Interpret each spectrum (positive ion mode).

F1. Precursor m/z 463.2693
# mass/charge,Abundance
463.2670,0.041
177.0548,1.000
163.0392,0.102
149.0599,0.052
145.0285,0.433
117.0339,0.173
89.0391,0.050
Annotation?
Tentative composition C26H39O7+. (p = 0.81). Energy setting: 27.5.
Fragment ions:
89.0391 C7H5+
117.0339 C8H5O+
145.0285 C9H5O2+
149.0599 C9H9O2+
163.0392 C9H7O3+
177.0548 C10H9O3+
463.2670 precursor

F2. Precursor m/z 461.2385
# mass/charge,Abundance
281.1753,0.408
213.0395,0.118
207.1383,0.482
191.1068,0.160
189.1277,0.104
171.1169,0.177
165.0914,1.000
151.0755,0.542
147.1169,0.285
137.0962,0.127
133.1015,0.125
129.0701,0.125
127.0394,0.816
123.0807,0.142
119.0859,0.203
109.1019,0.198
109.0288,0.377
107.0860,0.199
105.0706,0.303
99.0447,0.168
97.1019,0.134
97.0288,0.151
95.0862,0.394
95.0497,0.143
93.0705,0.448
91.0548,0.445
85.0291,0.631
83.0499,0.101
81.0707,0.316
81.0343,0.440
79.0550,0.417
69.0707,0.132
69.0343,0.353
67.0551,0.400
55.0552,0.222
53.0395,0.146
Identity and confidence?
C22H37O10+; most likely C22H36O10 as [M+H]+. No structure assigned. (p = 0.77). Energy setting: 27.5.
Fragment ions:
53.0395 C4H5+
55.0552 C4H7+
67.0551 C5H7+
69.0343 C4H5O+
69.0707 C5H9+
79.0550 C6H7+
81.0343 C5H5O+
81.0707 C6H9+
83.0499 C5H7O+
85.0291 C4H5O2+
91.0548 C7H7+
93.0705 C7H9+
95.0497 C6H7O+
95.0862 C7H11+
97.0288 C5H5O2+
97.1019 C7H13+
99.0447 C5H7O2+
105.0706 C8H9+
107.0860 C8H11+
109.0288 C6H5O2+
109.1019 C8H13+
119.0859 C9H11+
123.0807 C8H11O+
127.0394 C6H7O3+
129.0701 C10H9+
133.1015 C10H13+
137.0962 C9H13O+
147.1169 C11H15+
151.0755 C9H11O2+
165.0914 C10H13O2+
171.1169 C13H15+
189.1277 C13H17O+
191.1068 C12H15O2+
207.1383 C13H19O2+
213.0395 C9H9O6+
281.1753 C16H25O4+

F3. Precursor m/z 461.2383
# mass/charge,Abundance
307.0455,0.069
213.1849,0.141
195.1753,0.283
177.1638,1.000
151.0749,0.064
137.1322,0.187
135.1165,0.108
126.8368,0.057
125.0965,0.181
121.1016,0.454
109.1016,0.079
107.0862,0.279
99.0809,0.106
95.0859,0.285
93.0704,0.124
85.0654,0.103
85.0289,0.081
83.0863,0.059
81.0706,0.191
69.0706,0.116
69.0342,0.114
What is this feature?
C22H37O10+; most likely C22H36O10 as [M+H]+. No structure assigned. (p = 0.73). Energy setting: 27.5.
Fragment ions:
69.0342 C4H5O+
69.0706 C5H9+
81.0706 C6H9+
83.0863 C6H11+
85.0289 C4H5O2+
85.0654 C5H9O+
93.0704 C7H9+
95.0859 C7H11+
99.0809 C6H11O+
107.0862 C8H11+
109.1016 C8H13+
121.1016 C9H13+
125.0965 C8H13O+
135.1165 C10H15+
137.1322 C10H17+
151.0749 C9H11O2+
177.1638 C13H21+
195.1753 C13H23O+
213.1849 C13H25O2+

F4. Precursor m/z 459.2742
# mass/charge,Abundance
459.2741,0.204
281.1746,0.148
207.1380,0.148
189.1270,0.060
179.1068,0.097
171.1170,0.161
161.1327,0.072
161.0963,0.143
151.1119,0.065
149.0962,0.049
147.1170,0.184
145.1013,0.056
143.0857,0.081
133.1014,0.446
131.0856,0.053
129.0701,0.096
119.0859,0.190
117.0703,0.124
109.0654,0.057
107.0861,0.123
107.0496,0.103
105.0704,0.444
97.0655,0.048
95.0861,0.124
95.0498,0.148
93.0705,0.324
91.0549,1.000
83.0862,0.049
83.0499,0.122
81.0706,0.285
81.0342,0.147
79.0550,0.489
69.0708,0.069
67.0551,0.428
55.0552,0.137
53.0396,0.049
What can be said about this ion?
Tentative composition C27H39O6+. (p = 0.80). Energy setting: 27.5.
Fragment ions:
53.0396 C4H5+
55.0552 C4H7+
67.0551 C5H7+
69.0708 C5H9+
79.0550 C6H7+
81.0342 C5H5O+
81.0706 C6H9+
83.0499 C5H7O+
83.0862 C6H11+
91.0549 C7H7+
93.0705 C7H9+
95.0498 C6H7O+
95.0861 C7H11+
97.0655 C6H9O+
105.0704 C8H9+
107.0496 C7H7O+
107.0861 C8H11+
109.0654 C7H9O+
117.0703 C9H9+
119.0859 C9H11+
129.0701 C10H9+
131.0856 C10H11+
133.1014 C10H13+
143.0857 C11H11+
145.1013 C11H13+
147.1170 C11H15+
149.0962 C10H13O+
151.1119 C10H15O+
161.0963 C11H13O+
161.1327 C12H17+
171.1170 C13H15+
179.1068 C11H15O2+
189.1270 C13H17O+
207.1380 C13H19O2+
459.2741 precursor

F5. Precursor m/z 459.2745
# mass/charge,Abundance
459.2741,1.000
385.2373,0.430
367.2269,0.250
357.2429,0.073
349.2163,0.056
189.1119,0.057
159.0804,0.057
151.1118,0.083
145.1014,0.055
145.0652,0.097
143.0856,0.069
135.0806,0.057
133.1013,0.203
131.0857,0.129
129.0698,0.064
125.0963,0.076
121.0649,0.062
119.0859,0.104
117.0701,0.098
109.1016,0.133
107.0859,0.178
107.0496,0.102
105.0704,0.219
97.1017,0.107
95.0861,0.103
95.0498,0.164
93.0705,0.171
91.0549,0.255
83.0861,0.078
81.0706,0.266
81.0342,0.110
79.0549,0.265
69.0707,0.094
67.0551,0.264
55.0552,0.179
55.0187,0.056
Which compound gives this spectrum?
C27H39O6+; most likely C27H38O6 as [M+H]+. No structure assigned. (p = 0.81). Energy setting: 27.5.
Fragment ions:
55.0187 C3H3O+
55.0552 C4H7+
67.0551 C5H7+
69.0707 C5H9+
79.0549 C6H7+
81.0342 C5H5O+
81.0706 C6H9+
83.0861 C6H11+
91.0549 C7H7+
93.0705 C7H9+
95.0498 C6H7O+
95.0861 C7H11+
97.1017 C7H13+
105.0704 C8H9+
107.0496 C7H7O+
107.0859 C8H11+
109.1016 C8H13+
117.0701 C9H9+
119.0859 C9H11+
121.0649 C8H9O+
125.0963 C8H13O+
129.0698 C10H9+
131.0857 C10H11+
133.1013 C10H13+
135.0806 C9H11O+
143.0856 C11H11+
145.0652 C10H9O+
145.1014 C11H13+
151.1118 C10H15O+
159.0804 C11H11O+
189.1119 C9H17O4+
349.2163 C24H29O2+
357.2429 C23H33O3+
367.2269 C24H31O3+ (C3H8O3 lost)
459.2741 precursor

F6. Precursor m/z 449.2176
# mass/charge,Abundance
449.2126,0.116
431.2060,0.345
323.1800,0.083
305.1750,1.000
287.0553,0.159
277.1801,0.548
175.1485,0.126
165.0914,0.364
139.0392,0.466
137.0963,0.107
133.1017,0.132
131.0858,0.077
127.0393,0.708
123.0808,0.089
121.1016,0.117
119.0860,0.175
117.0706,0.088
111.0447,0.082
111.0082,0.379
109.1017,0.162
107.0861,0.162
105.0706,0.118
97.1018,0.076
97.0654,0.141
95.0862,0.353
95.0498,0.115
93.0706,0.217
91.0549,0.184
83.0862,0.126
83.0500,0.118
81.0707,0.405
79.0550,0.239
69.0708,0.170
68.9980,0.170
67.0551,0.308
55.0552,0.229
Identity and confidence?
C24H33O8+; most likely C24H32O8 as [M+H]+. No structure assigned. (p = 0.81). Energy setting: 27.5.
Fragment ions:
55.0552 C4H7+
67.0551 C5H7+
68.9980 C3HO2+
69.0708 C5H9+
79.0550 C6H7+
81.0707 C6H9+
83.0500 C5H7O+
83.0862 C6H11+
91.0549 C7H7+
93.0706 C7H9+
95.0498 C6H7O+
95.0862 C7H11+
97.0654 C6H9O+
97.1018 C7H13+
105.0706 C8H9+
107.0861 C8H11+
109.1017 C8H13+
111.0082 C5H3O3+
111.0447 C6H7O2+
117.0706 C9H9+
119.0860 C9H11+
121.1016 C9H13+
123.0808 C8H11O+
127.0393 C6H7O3+
131.0858 C10H11+
133.1017 C10H13+
137.0963 C9H13O+
139.0392 C7H7O3+
165.0914 C10H13O2+
175.1485 C13H19+
277.1801 C17H25O3+
305.1750 C18H25O4+

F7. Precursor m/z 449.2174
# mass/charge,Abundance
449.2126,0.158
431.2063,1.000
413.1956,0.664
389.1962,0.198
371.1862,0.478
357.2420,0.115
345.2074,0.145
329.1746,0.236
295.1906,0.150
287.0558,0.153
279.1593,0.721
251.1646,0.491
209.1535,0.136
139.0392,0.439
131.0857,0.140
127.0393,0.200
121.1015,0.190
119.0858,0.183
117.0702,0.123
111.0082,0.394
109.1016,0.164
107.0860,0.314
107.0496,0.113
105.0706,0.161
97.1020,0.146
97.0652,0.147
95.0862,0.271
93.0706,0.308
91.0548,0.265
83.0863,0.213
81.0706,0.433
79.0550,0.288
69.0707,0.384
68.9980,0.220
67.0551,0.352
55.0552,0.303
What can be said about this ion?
C24H33O8+; most likely C24H32O8 as [M+H]+. No structure assigned. (p = 0.84). Energy setting: 27.5.
Fragment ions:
55.0552 C4H7+
67.0551 C5H7+
68.9980 C3HO2+
69.0707 C5H9+
79.0550 C6H7+
81.0706 C6H9+
83.0863 C6H11+
91.0548 C7H7+
93.0706 C7H9+
95.0862 C7H11+
97.0652 C6H9O+
97.1020 C7H13+
105.0706 C8H9+
107.0496 C7H7O+
107.0860 C8H11+
109.1016 C8H13+
111.0082 C5H3O3+
117.0702 C9H9+
119.0858 C9H11+
121.1015 C9H13+
127.0393 C6H7O3+
131.0857 C10H11+
139.0392 C7H7O3+
209.1535 C13H21O2+
251.1646 C15H23O3+
279.1593 C16H23O4+
295.1906 C17H27O4+
345.2074 C21H29O4+
371.1862 C22H27O5+ (C2H6O3 lost)
389.1962 C22H29O6+ (C2H4O2 lost)

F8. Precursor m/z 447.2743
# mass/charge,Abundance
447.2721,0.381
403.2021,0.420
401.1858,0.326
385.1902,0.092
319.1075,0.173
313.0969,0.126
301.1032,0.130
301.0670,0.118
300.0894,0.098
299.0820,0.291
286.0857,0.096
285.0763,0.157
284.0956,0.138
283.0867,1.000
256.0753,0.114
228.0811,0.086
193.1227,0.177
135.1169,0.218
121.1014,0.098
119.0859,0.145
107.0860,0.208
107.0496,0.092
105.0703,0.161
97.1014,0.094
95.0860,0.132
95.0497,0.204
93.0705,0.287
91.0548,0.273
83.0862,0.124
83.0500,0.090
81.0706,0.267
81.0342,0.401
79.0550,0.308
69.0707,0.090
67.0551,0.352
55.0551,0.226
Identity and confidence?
Tentative composition C26H39O6+. (p = 0.57). Energy setting: 27.5.
Fragment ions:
55.0551 C4H7+
67.0551 C5H7+
69.0707 C5H9+
79.0550 C6H7+
81.0342 C5H5O+
81.0706 C6H9+
83.0500 C5H7O+
83.0862 C6H11+
91.0548 C7H7+
93.0705 C7H9+
95.0497 C6H7O+
95.0860 C7H11+
97.1014 C7H13+
105.0703 C8H9+
107.0496 C7H7O+
107.0860 C8H11+
119.0859 C9H11+
121.1014 C9H13+
135.1169 C10H15+
193.1227 C12H17O2+
447.2721 precursor

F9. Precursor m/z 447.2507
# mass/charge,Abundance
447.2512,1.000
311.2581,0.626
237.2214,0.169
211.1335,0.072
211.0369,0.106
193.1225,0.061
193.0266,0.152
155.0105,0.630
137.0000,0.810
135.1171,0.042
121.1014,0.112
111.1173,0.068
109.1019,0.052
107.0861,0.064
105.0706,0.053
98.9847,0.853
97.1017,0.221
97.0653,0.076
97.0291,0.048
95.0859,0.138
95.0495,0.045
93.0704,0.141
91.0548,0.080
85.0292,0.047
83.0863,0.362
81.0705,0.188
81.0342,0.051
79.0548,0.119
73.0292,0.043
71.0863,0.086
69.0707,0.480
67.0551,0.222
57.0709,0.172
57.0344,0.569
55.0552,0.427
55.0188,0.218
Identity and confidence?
Fragments with one fitting formula: 121.1014 C9H13+, 111.1173 C8H15+, 109.1019 C8H13+, 107.0861 C8H11+, 105.0706 C8H9+, 97.1017 C7H13+, 97.0653 C6H9O+, 97.0291 C5H5O2+, 95.0859 C7H11+, 95.0495 C6H7O+, 93.0704 C7H9+, 91.0548 C7H7+, 81.0705 C6H9+, 81.0342 C5H5O+, 79.0548 C6H7+. Tentative formulas, best first: C22H40O7P+, score 0.28. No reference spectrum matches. Energy setting: 27.5.

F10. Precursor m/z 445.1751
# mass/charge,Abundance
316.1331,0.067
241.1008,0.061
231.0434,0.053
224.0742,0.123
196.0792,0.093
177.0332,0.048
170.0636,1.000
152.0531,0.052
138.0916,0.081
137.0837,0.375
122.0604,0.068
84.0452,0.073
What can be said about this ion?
C18H29N4O7S+; most likely C18H28N4O7S as [M+H]+. No structure assigned. (p = 0.77). Energy setting: 27.5.
Possible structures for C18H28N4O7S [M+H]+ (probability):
NC(CCC(=O)NC(CSC1CCN2CC=C(CO)C12)C(=O)NCC(=O)O)C(=O)O, p=0.20
something else, p=0.80
Fragment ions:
84.0452 C4H6NO+
122.0604 C7H8NO+
137.0837 C8H11NO+•
138.0916 C8H12NO+
152.0531 C8H10NS+
170.0636 C8H12NOS+
196.0792 C10H14NOS+
224.0742 C11H14NO2S+
241.1008 C11H17N2O2S+
316.1331 C13H22N3O4S+

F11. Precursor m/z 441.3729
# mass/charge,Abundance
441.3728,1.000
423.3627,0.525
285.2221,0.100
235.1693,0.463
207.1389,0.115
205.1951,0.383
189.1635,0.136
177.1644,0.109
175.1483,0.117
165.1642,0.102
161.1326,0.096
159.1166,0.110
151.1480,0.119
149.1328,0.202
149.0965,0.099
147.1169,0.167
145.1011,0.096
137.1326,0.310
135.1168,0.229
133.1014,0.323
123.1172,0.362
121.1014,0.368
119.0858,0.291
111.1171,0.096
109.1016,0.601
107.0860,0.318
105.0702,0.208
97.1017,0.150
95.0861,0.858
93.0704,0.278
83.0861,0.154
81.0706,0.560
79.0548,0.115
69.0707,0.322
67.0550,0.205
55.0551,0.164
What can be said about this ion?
C30H49O2+; most likely C30H48O2 as [M+H]+. No structure assigned. Class: Prenol lipids. (p = 0.81). Energy setting: 27.5.
Possible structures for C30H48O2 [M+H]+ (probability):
allobetulone, CC1(C)CCC23CCC4(C)C(CCC5C6(C)CCC(=O)C(C)(C)C6CCC54C)C2C1OC3, p=0.08
Canophyllal, CC1C(=O)CCC2C1(C)CCC1C2(C)CCC2(C)C3CC(C)(C)CCC3(C=O)CCC12C, p=0.06
something else, p=0.86
Fragment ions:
55.0551 C4H7+
67.0550 C5H7+
69.0707 C5H9+
79.0548 C6H7+
81.0706 C6H9+
83.0861 C6H11+
93.0704 C7H9+
95.0861 C7H11+
97.1017 C7H13+
105.0702 C8H9+
107.0860 C8H11+
109.1016 C8H13+
111.1171 C8H15+
119.0858 C9H11+
121.1014 C9H13+
123.1172 C9H15+
133.1014 C10H13+
135.1168 C10H15+
137.1326 C10H17+
145.1011 C11H13+
147.1169 C11H15+
149.0965 C10H13O+
149.1328 C11H17+
151.1480 C11H19+
159.1166 C12H15+
161.1326 C12H17+
165.1642 C12H21+
175.1483 C13H19+
177.1644 C13H21+
189.1635 C14H21+
205.1951 C15H25+
207.1389 C13H19O2+
235.1693 C15H23O2+
285.2221 C20H29O+
423.3627 C30H47O+ (H2O lost)
441.3728 precursor

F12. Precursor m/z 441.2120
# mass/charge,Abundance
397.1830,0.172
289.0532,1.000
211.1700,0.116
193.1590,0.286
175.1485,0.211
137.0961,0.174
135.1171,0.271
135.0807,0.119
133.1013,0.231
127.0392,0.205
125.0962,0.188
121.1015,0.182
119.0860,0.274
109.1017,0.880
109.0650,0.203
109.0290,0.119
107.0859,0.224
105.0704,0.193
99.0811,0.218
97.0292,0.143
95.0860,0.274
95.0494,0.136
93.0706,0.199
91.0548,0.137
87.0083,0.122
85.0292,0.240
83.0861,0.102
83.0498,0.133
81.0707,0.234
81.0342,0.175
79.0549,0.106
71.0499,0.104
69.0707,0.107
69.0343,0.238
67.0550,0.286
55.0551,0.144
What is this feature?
Ion formula C22H33O9+; adduct and structure open. (p = 0.99). Energy setting: 27.5.
Fragment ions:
55.0551 C4H7+
67.0550 C5H7+
69.0343 C4H5O+
69.0707 C5H9+
71.0499 C4H7O+
79.0549 C6H7+
81.0342 C5H5O+
81.0707 C6H9+
83.0498 C5H7O+
83.0861 C6H11+
85.0292 C4H5O2+
87.0083 C3H3O3+
91.0548 C7H7+
93.0706 C7H9+
95.0494 C6H7O+
95.0860 C7H11+
97.0292 C5H5O2+
99.0811 C6H11O+
105.0704 C8H9+
107.0859 C8H11+
109.0290 C6H5O2+
109.0650 C7H9O+
109.1017 C8H13+
119.0860 C9H11+
121.1015 C9H13+
125.0962 C8H13O+
127.0392 C6H7O3+
133.1013 C10H13+
135.0807 C9H11O+
135.1171 C10H15+
137.0961 C9H13O+
175.1485 C13H19+
193.1590 C13H21O+
211.1700 C13H23O2+

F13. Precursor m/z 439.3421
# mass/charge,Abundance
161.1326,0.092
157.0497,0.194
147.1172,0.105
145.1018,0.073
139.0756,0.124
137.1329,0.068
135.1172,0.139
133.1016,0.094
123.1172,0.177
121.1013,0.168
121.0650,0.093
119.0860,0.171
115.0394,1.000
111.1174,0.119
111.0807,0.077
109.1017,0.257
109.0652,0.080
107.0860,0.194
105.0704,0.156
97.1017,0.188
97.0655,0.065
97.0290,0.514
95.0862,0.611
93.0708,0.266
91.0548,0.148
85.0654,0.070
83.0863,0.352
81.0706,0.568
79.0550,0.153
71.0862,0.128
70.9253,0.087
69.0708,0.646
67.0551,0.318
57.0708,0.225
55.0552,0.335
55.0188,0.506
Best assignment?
Tentative composition C26H47O5+. (p = 0.78). Energy setting: 27.5.
Fragment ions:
55.0188 C3H3O+
55.0552 C4H7+
57.0708 C4H9+
67.0551 C5H7+
69.0708 C5H9+
71.0862 C5H11+
79.0550 C6H7+
81.0706 C6H9+
83.0863 C6H11+
85.0654 C5H9O+
91.0548 C7H7+
93.0708 C7H9+
95.0862 C7H11+
97.0290 C5H5O2+
97.0655 C6H9O+
97.1017 C7H13+
105.0704 C8H9+
107.0860 C8H11+
109.0652 C7H9O+
109.1017 C8H13+
111.0807 C7H11O+
111.1174 C8H15+
115.0394 C5H7O3+
119.0860 C9H11+
121.0650 C8H9O+
121.1013 C9H13+
123.1172 C9H15+
133.1016 C10H13+
135.1172 C10H15+
137.1329 C10H17+
139.0756 C8H11O2+
145.1018 C11H13+
147.1172 C11H15+
157.0497 C7H9O4+
161.1326 C12H17+

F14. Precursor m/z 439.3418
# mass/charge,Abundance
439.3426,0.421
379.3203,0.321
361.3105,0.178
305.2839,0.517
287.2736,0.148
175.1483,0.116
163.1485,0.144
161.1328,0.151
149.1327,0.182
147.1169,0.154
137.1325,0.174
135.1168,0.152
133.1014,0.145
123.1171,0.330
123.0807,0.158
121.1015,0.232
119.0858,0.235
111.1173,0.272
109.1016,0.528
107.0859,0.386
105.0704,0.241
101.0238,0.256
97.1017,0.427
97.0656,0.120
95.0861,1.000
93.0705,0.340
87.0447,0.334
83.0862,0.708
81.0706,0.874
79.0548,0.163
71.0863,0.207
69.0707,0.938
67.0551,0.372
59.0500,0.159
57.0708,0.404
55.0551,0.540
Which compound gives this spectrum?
Tentative composition C26H47O5+. (p = 0.78). Energy setting: 27.5.
Fragment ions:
55.0551 C4H7+
57.0708 C4H9+
59.0500 C3H7O+
67.0551 C5H7+
69.0707 C5H9+
71.0863 C5H11+
79.0548 C6H7+
81.0706 C6H9+
83.0862 C6H11+
87.0447 C4H7O2+
93.0705 C7H9+
95.0861 C7H11+
97.0656 C6H9O+
97.1017 C7H13+
101.0238 C4H5O3+
105.0704 C8H9+
107.0859 C8H11+
109.1016 C8H13+
111.1173 C8H15+
119.0858 C9H11+
121.1015 C9H13+
123.0807 C8H11O+
123.1171 C9H15+
133.1014 C10H13+
135.1168 C10H15+
137.1325 C10H17+
147.1169 C11H15+
149.1327 C11H17+
161.1328 C12H17+
163.1485 C12H19+
175.1483 C13H19+
287.2736 C21H35+
305.2839 C21H37O+
361.3105 C24H41O2+ (C2H6O3 lost)
439.3426 precursor

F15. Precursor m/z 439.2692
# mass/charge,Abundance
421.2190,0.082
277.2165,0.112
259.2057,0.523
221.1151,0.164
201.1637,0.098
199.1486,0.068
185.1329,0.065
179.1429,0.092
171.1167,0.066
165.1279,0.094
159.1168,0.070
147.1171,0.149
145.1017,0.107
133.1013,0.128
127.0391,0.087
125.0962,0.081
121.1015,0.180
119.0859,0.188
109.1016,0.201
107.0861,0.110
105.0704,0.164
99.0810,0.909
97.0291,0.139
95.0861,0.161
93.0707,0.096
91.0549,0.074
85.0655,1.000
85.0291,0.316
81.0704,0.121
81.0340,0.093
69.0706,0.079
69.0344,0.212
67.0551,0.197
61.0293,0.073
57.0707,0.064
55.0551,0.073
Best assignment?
Tentative composition C24H39O7+. (p = 0.87). Energy setting: 27.5.
Fragment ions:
55.0551 C4H7+
57.0707 C4H9+
61.0293 C2H5O2+
67.0551 C5H7+
69.0344 C4H5O+
69.0706 C5H9+
81.0340 C5H5O+
81.0704 C6H9+
85.0291 C4H5O2+
85.0655 C5H9O+
91.0549 C7H7+
93.0707 C7H9+
95.0861 C7H11+
97.0291 C5H5O2+
99.0810 C6H11O+
105.0704 C8H9+
107.0861 C8H11+
109.1016 C8H13+
119.0859 C9H11+
121.1015 C9H13+
125.0962 C8H13O+
127.0391 C6H7O3+
133.1013 C10H13+
145.1017 C11H13+
147.1171 C11H15+
159.1168 C12H15+
165.1279 C11H17O+
171.1167 C13H15+
179.1429 C12H19O+
185.1329 C14H17+
199.1486 C15H19+
201.1637 C15H21+
259.2057 C18H27O+
277.2165 C18H29O2+

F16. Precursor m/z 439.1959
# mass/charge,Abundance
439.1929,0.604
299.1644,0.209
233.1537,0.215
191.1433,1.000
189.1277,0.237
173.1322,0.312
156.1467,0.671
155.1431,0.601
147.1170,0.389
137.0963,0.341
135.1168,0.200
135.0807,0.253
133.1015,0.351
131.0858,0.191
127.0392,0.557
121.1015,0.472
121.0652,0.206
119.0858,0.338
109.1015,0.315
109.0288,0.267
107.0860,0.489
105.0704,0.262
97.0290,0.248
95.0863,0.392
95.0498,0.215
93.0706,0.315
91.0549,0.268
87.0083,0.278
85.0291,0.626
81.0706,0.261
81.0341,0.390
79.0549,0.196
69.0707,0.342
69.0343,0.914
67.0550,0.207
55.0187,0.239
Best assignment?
Fragments with one fitting formula: 155.1431 C10H19O+, 147.1170 C11H15+, 137.0963 C9H13O+, 135.1168 C10H15+, 135.0807 C9H11O+, 133.1015 C10H13+, 131.0858 C10H11+, 127.0392 C6H7O3+, 121.1015 C9H13+, 121.0652 C8H9O+, 119.0858 C9H11+, 109.1015 C8H13+, 109.0288 C6H5O2+, 107.0860 C8H11+, 105.0704 C8H9+, 97.0290 C5H5O2+, 95.0863 C7H11+, 95.0498 C6H7O+, 93.0706 C7H9+, 91.0549 C7H7+, 87.0083 C3H3O3+, 85.0291 C4H5O2+, 81.0706 C6H9+, 81.0341 C5H5O+, 79.0549 C6H7+. Formula: undetermined. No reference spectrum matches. Energy setting: 27.5.

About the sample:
Study organism: Nephrolepis auriculata
Instrument: Q Exactive
Study: Reference metabolome of Nephrolepis auriculata, several tissues, redundant spectra removed
